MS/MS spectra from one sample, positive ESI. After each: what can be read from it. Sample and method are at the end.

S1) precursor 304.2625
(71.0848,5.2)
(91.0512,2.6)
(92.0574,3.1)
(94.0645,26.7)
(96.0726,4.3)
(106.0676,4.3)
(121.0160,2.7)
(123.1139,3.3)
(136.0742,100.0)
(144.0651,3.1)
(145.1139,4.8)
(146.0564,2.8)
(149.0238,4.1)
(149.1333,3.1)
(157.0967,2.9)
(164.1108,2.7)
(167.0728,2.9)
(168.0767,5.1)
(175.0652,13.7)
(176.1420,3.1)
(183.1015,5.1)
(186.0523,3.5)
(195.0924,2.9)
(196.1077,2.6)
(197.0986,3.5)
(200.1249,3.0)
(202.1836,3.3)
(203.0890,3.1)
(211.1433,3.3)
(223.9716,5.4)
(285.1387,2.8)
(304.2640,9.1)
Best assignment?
Likely formula C20H33NO ([M+H]+, ion C20H34NO+). (p = 0.80). Eluted at 8.3 min.
Peaks: 71.0848 C5H11+; 94.0645 C6H8N+; 136.0742 C8H10NO+ loss of C12H24; 304.2640 C20H34NO+ (precursor)
Possible structures for C20H33NO [M+H]+ (probability): 0.19 N-(4-dodecylphenyl)acetamide, CCCCCCCCCCCCc1ccc(NC(C)=O)cc1; 0.04 1-[4-(dodecylamino)phenyl]ethanone, CCCCCCCCCCCCNc1ccc(C(C)=O)cc1; 0.77 none of these

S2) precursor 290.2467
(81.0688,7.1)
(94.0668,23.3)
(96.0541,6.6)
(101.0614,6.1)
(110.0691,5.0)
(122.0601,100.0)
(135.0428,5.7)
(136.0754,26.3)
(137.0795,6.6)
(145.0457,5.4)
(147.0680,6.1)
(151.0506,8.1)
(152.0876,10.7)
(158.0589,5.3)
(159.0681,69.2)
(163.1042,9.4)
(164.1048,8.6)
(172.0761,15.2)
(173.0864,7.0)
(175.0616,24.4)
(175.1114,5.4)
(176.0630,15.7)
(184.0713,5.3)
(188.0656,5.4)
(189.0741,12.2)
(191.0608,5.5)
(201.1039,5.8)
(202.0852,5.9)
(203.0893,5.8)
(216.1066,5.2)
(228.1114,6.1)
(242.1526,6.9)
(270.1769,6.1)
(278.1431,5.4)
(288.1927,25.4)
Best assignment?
Likely formula C19H31NO ([M+H]+, ion C19H32NO+). Eluted at 8.4 min.

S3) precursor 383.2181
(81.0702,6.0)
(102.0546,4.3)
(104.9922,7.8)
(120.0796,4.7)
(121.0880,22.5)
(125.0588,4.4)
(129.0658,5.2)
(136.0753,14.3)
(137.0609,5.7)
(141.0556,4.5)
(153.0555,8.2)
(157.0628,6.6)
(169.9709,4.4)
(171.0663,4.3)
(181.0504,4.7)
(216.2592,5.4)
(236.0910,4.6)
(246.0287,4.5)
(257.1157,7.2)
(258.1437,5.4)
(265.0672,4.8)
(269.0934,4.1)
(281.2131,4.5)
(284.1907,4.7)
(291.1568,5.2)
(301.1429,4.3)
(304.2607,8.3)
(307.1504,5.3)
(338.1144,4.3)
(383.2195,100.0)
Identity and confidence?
Fragments with one fitting formula: 102.0546 C4H8NO2+, 81.0702 C6H9+. Eluted at 8.4 min.

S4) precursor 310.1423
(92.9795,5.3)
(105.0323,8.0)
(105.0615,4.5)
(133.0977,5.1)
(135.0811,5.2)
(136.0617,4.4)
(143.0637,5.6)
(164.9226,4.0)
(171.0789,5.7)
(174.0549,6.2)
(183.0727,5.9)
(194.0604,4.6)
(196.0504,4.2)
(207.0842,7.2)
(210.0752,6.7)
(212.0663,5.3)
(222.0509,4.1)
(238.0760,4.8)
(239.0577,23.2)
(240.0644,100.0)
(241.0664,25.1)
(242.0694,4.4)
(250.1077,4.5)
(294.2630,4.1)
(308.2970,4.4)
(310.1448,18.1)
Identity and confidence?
Candidate ion formulas, none certain: C19H20NO3+ 0.82. If right, neutral C19H19NO3, [M+H]+. If C19H20NO3+: assigned ions: 240.0644 C14H10NO3+, 194.0604 C13H8NO+, 174.0549 C10H8NO2+, 171.0789 C12H11O+, 135.0811 C9H11O+, 105.0323 C7H5O+. Eluted at 8.5 min.

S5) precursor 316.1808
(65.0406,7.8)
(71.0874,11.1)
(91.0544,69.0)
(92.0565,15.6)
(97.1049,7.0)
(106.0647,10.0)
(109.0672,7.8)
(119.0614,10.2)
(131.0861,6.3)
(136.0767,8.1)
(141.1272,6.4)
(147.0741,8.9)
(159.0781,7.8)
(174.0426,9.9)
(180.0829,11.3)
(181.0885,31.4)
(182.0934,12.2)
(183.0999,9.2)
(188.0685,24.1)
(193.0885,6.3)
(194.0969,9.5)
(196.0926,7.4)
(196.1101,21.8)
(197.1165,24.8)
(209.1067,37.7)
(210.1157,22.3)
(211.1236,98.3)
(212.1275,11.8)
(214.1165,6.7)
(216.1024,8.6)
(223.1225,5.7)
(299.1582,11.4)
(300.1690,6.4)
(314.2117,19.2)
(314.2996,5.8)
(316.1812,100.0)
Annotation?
Likely formula C21H21N3 ([M+H]+, ion C21H22N3+). (p = 0.76). Eluted at 8.6 min.
Peaks: 91.0544 C7H7+; 106.0647 C7H8N+; 131.0861 C10H11+ loss of C11H11N3; 181.0885 C13H11N+•; 194.0969 C14H12N+ loss of C7H10N2; 209.1067 C14H13N2+ loss of C7H9N; 210.1157 C14H14N2+•; 211.1236 C14H15N2+ loss of C7H7N; 223.1225 C15H15N2+ loss of C6H7N; 316.1812 C21H22N3+ (precursor)

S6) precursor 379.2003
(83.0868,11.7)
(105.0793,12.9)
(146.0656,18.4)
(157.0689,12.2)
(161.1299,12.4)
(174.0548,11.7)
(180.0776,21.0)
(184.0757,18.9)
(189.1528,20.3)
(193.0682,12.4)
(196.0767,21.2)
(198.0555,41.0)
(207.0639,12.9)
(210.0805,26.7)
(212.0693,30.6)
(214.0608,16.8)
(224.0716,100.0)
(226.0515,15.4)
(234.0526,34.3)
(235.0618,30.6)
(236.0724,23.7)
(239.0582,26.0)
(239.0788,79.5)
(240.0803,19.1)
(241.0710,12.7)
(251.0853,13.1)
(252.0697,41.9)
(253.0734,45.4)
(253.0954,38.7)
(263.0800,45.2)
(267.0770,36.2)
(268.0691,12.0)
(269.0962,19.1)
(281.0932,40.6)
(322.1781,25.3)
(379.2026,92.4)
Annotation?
Likely formula C23H26N2O3 ([M+H]+, ion C23H27N2O3+). Eluted at 9.1 min.

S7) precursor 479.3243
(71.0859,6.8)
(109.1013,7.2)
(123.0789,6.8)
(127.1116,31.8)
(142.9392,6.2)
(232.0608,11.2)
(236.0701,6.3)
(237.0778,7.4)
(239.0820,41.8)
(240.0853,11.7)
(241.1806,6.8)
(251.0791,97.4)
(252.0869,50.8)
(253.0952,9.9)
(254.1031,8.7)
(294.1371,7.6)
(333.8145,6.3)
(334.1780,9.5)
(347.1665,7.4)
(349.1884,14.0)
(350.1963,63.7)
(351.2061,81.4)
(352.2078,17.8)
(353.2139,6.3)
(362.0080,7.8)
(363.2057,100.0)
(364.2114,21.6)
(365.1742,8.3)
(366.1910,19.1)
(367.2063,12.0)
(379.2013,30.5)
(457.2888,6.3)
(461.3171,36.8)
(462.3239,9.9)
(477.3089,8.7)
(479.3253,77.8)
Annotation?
Likely formula C30H42N2O3 ([M+H]+, ion C30H43N2O3+). Class: Anthracenes. (p = 0.90). Eluted at 9.5 min.
Peaks: 71.0859 C5H11+; 109.1013 C8H13+; 127.1116 C8H15O+; 236.0701 C15H10NO2+; 239.0820 C14H11N2O2+; 241.1806 C14H25O3+; 251.0791 C15H11N2O2+; 253.0952 C15H13N2O2+; 334.1780 C22H24NO2+ loss of C8H19NO; 349.1884 C22H25N2O2+ loss of C8H18O; 350.1963 C22H26N2O2+•; 351.2061 C22H27N2O2+ loss of C8H16O; 363.2057 C23H27N2O2+ loss of C7H16O; 366.1910 C22H26N2O3+•; 379.2013 C23H27N2O3+ loss of C7H16; 461.3171 C30H41N2O2+ loss of H2O; 479.3253 C30H43N2O3+ (precursor)

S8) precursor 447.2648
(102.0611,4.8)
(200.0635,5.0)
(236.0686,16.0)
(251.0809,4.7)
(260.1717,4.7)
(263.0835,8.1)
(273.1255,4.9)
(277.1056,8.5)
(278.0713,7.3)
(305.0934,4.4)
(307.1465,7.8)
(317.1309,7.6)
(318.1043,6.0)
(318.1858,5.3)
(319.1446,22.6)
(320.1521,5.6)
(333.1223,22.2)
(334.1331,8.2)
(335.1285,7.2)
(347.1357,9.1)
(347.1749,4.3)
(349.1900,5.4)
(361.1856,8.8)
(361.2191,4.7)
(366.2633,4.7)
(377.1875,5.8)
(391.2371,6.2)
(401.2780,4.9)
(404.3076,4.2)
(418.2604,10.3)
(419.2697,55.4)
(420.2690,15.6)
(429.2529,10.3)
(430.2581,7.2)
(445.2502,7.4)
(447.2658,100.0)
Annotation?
Losses from the precursor: H2O to 429.2529, CO to 419.2697. Candidate ion formulas, none certain: C26H40O4P+ 0.36. Eluted at 10.0 min.

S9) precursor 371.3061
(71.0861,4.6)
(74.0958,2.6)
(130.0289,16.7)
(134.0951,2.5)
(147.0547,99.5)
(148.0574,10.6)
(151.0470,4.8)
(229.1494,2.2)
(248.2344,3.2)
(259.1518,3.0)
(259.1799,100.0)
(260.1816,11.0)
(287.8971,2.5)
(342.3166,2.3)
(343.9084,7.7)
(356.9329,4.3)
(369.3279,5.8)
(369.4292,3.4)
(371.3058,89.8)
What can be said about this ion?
Candidate ion formulas, none certain: C24H39N2O+ 0.28. Eluted at 10.4 min.

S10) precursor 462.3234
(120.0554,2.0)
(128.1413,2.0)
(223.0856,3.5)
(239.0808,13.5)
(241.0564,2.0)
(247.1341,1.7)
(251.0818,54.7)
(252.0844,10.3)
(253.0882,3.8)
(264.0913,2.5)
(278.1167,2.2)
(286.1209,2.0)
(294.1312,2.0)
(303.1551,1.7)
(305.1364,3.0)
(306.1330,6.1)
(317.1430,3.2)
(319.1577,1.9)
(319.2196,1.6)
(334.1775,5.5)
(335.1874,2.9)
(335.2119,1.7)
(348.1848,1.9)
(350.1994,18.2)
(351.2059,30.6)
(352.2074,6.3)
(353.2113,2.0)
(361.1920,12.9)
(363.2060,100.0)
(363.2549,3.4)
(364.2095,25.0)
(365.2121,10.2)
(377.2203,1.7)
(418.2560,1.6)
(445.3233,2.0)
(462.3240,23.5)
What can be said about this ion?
Candidate ion formulas, none certain: C24H48NO5S+ 0.50. Eluted at 10.9 min.

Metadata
Organism: Pseudomonas aeruginosa
Mass spectrometer: impact
Preparation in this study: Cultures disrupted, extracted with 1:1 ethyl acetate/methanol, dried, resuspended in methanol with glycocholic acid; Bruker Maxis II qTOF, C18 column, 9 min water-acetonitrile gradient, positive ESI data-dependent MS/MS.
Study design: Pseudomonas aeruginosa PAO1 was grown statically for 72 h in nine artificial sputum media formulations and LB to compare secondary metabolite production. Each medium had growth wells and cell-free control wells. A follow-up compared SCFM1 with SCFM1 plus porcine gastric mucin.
Run details: medium: LB; strain: PAO1; time: 72 h; setting: static 24-well plate, 37 C
Dataset: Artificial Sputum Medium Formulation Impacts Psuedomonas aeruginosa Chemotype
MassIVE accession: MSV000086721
